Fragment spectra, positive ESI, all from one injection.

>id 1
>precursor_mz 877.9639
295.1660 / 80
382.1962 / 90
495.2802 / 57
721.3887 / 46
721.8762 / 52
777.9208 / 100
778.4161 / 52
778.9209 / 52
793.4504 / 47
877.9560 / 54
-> No formula scored well. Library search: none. Eluted at 326 s.

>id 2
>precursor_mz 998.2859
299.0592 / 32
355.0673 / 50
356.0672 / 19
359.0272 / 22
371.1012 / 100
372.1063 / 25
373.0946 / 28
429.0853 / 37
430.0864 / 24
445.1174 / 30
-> Reads as siloxane background ion. Estimated probability 0.95. Eluted at 674 s.

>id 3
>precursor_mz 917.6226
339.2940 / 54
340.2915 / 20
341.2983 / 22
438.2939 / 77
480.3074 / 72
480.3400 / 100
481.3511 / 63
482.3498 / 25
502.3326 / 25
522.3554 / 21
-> No formula scored well. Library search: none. Eluted at 419 s.

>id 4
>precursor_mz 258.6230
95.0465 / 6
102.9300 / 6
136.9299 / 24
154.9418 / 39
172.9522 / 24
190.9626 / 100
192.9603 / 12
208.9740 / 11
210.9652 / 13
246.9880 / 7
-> Reads as inorganic or metal-containing ion. Estimated probability 0.80. Eluted at 387 s.

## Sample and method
Sample origin: Homo sapiens
Acquired on: maXis
Material: sputum
Extract: ethyl acetate and methanol
Method: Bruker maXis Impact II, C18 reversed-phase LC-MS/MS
Clinical group: cystic fibrosis
Dataset: Longitudinal CF Sputum Samples
